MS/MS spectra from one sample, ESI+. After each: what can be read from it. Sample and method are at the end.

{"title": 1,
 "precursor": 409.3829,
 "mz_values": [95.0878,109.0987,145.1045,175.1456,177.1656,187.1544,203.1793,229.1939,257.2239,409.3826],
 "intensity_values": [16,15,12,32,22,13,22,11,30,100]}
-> Best ion formula, uncertain: C30H49+. Elutes at 9.2 min.

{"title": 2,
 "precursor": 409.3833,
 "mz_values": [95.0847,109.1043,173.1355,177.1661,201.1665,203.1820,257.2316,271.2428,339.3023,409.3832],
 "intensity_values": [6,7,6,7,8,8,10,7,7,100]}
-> Ion formula C30H49+; adduct and structure open. This scan alone may not settle the call. Elutes at 9.2 min.

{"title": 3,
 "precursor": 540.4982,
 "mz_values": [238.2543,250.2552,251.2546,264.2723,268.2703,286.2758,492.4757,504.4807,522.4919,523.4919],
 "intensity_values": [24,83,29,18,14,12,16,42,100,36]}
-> Ion formula C33H66NO4+; adduct and structure open. This scan alone may not settle the call. Elutes at 9.3 min.

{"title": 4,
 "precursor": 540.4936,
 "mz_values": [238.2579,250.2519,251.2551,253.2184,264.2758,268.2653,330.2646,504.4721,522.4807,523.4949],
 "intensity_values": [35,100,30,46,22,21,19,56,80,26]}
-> Best ion formula, uncertain: C33H66NO4+. Elutes at 9.3 min.

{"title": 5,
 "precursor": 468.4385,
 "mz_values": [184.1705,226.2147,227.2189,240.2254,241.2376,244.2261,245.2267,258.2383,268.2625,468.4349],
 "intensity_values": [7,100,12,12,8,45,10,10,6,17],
 "annotation": ["C11H22NO+","C14H28NO+","","","","C14H30NO2+","","","C17H34NO+","C29H58NO3+ (precursor)"]}
-> C29H58NO3+; most likely C29H57NO3 as [M+H]+. No structure assigned. Elutes at 9.3 min.

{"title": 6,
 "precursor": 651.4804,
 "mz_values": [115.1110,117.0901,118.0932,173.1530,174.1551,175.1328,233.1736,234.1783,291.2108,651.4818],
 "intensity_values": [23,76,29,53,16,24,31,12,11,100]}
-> No confident formula. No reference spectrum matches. Elutes at 9.3 min.

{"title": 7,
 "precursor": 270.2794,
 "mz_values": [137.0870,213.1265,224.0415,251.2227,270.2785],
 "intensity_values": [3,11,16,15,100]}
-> Best ion formula, uncertain: C17H36NO+. This scan alone may not settle the call. Elutes at 9.4 min.

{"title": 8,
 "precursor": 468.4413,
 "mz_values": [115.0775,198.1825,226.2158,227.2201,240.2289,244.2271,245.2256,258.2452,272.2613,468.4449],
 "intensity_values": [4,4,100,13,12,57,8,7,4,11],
 "annotation": ["","","C14H28NO+","","","C14H30NO2+","C18H29+","","","C29H58NO3+ (precursor)"]}
-> Best ion formula, uncertain: C29H58NO3+. This scan alone may not settle the call. Elutes at 9.4 min.

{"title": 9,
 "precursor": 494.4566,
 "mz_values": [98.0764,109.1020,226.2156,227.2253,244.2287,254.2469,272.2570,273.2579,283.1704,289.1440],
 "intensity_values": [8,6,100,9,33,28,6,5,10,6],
 "annotation": ["","C8H13+","C14H28NO+","","","C16H32NO+","C16H34NO2+","","",""]}
-> Best ion formula, uncertain: C31H60NO3+. This scan alone may not settle the call. Elutes at 9.5 min.

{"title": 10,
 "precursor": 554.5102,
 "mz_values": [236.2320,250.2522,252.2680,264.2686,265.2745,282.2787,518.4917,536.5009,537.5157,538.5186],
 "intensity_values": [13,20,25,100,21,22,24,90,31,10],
 "annotation": ["","C17H32N+","C17H34N+","C18H34N+","","C18H36NO+","C34H64NO2+ loss of 2 H2O","C34H66NO3+ loss of H2O","",""]}
-> C34H68NO4+; most likely C34H67NO4 as [M+H]+. No structure assigned. Elutes at 9.6 min.

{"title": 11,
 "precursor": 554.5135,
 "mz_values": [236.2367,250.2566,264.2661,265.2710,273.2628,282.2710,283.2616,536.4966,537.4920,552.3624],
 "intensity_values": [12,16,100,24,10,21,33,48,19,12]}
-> Likely the lipid Cer 34:1;O3 (C34H67NO4, [M+H]+). Elutes at 9.6 min.

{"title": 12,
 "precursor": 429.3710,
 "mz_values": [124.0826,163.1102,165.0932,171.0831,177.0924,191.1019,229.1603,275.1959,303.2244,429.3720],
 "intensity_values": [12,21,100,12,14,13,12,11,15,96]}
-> Best ion formula, uncertain: C29H49O2+. Elutes at 9.7 min.

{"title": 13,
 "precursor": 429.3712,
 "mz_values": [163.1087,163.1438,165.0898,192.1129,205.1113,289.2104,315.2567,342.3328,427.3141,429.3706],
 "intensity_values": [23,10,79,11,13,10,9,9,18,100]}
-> Best ion formula, uncertain: C29H49O2+. Elutes at 9.7 min.

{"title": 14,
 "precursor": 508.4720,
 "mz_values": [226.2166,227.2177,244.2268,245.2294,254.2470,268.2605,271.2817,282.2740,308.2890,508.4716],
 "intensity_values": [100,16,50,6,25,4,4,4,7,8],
 "annotation": ["C14H28NO+","","C14H30NO2+","","C16H32NO+","C17H34NO+","","","","C32H62NO3+ (precursor)"]}
-> Likely the lipid Cer 32:2;O2 (C32H61NO3, [M+H]+). Elutes at 9.7 min.

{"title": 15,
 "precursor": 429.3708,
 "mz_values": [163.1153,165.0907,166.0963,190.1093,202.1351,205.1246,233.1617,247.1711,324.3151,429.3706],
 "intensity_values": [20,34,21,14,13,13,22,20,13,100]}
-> Ion formula C29H49O2+; adduct and structure open. Elutes at 9.8 min.

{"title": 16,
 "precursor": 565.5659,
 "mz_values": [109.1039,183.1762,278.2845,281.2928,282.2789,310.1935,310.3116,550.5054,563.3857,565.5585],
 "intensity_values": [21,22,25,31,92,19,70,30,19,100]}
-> Formula candidates: C36H73N2O2+ (score 0.63, explains 43%). The first would be C36H72N2O2 as [M+H]+. Assuming C36H73N2O2+: main product ions: 310.3116 C20H40NO+, 282.2789 C18H36NO+, 281.2928 C18H37N2+, 278.2845 C19H36N+. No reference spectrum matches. Elutes at 9.8 min.

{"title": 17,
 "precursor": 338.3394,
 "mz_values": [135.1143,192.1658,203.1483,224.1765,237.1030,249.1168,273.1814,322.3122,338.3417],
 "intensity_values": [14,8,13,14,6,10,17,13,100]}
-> Best ion formula, uncertain: C22H44NO+. This scan alone may not settle the call. Elutes at 9.8 min.

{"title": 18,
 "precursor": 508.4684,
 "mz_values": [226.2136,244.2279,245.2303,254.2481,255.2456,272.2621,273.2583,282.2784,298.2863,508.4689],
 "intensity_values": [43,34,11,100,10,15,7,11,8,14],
 "annotation": ["","C14H30NO2+","","C16H32NO+","","","C20H33+","C18H36NO+","","C32H62NO3+ (precursor)"]}
-> Best ion formula, uncertain: C32H62NO3+. This scan alone may not settle the call. Elutes at 9.8 min.

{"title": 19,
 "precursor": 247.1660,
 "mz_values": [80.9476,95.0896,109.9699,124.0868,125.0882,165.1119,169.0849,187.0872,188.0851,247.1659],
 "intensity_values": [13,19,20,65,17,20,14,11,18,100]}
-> Ion formula C12H19N6+; adduct and structure open. This scan alone may not settle the call. Elutes at 9.9 min.

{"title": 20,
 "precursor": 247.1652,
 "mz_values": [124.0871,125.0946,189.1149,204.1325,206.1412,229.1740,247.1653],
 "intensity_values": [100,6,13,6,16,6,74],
 "annotation": ["C6H10N3+","","","","","","C12H19N6+ (precursor)"]}
-> Best ion formula, uncertain: C12H19N6+. This scan alone may not settle the call. Elutes at 9.9 min.

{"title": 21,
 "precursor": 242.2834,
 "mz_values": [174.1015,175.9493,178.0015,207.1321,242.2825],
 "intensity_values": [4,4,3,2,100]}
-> Ion formula C16H36N+; adduct and structure open. Elutes at 9.9 min.

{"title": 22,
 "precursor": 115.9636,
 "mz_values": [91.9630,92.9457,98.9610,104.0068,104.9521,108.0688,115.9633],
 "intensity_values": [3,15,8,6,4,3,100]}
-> Likely inorganic or metal-containing ion. This scan alone may not settle the call. Elutes at 10.0 min.

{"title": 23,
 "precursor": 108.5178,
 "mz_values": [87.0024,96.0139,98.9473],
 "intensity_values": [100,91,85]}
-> Likely inorganic or metal-containing ion. This scan alone may not settle the call. Elutes at 10.0 min.

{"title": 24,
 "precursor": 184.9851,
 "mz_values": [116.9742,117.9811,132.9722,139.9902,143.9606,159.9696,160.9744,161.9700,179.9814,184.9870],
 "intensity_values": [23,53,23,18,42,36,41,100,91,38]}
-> Likely inorganic or metal-containing ion. This scan alone may not settle the call. Elutes at 10.0 min.

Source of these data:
Species: Homo sapiens
Mass spectrometer: maXis
Preparation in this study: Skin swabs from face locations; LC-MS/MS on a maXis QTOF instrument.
Treatment: Colgate facial cleanser
Time: day 14, 4 hours after use
Material: facial skin swab
Data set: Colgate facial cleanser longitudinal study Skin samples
